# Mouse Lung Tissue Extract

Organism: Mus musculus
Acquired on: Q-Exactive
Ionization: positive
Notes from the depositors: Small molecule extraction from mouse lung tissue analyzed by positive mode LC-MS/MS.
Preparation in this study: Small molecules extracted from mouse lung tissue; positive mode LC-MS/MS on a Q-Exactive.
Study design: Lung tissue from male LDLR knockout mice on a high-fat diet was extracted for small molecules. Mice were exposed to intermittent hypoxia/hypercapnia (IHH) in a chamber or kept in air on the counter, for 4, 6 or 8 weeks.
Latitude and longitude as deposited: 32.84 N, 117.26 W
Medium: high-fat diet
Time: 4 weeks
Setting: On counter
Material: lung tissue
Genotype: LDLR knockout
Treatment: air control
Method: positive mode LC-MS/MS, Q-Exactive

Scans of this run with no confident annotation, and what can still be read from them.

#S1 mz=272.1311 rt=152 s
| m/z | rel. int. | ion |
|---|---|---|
| 85.0285 | 999 | C4H5O2+ |
| 93.0698 | 740 | C7H9+ |
| 272.1323 | 488 | C13H22NO3S+ precursor |
| 133.1013 | 487 | C10H13+ |
| 213.1122 | 157 |  |
| 151.1139 | 119 |  |
| 60.0812 | 109 | C3H10N+ |
| 107.0855 | 93 | C8H11+ |
| 125.0420 | 85 | C7H9S+ |
| 94.0733 | 70 |  |
| 134.1048 | 65 |  |
| 105.0698 | 59 | C8H9+ |
| 149.0961 | 59 | C10H13O+ |
| 83.0864 | 57 | C6H11+ |
| 111.0808 | 56 | C7H11O+ |
| 168.1384 | 55 | C10H18NO+ |
| 91.0542 | 53 | C7H7+ |
| 214.0929 | 51 |  |
| 81.0707 | 50 | C6H9+ |
| 86.0326 | 48 |  |
| 183.0863 | 46 |  |
| 109.1026 | 46 |  |
What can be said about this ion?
Ion C13H22NO3S+, likely [M+H]+ of C13H21NO3S; structure open.

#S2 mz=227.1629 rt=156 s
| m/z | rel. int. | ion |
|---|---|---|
| 109.1011 | 999 | C8H13+ |
| 127.1134 | 396 |  |
| 123.0811 | 280 | C8H11O+ |
| 209.1558 | 201 |  |
| 125.0973 | 193 | C8H13O+ |
| 181.9527 | 179 |  |
| 151.1132 | 165 |  |
| 90.9773 | 159 |  |
| 93.0708 | 151 | C7H9+ |
| 106.0660 | 150 |  |
| 81.0705 | 135 | C6H9+ |
| 71.0499 | 133 | C4H7O+ |
| 99.0807 | 118 | C6H11O+ |
| 131.0865 | 117 | C10H11+ (loss of C3H12O3) |
| 121.1024 | 115 | C9H13+ |
| 107.0863 | 110 | C8H11+ |
| 133.1028 | 110 |  |
| 97.0656 | 105 | C6H9O+ |
| 99.0446 | 102 | C5H7O2+ |
| 163.9418 | 100 |  |
| 69.0708 | 98 | C5H9+ |
| 138.0462 | 96 |  |
What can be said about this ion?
Ion C13H23O3+, likely [M+H]+ of C13H22O3; structure open.
Possible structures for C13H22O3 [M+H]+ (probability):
- 6,6-dimethyl-2,5,10-undecanetrione, CC(=O)CCCC(C)(C)C(=O)CCC(C)=O (0.18)
- none of these (0.82)

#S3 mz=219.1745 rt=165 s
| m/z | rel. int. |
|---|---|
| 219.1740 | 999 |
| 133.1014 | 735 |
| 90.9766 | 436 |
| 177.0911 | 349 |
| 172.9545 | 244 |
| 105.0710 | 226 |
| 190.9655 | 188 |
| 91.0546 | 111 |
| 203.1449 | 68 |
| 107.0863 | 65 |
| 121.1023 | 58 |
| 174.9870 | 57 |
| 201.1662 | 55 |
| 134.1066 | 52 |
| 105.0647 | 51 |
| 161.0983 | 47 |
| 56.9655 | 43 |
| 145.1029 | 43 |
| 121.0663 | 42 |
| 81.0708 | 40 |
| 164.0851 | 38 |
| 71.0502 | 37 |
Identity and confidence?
Best ion formula, uncertain: C15H23O+. The call may need more than this one scan.
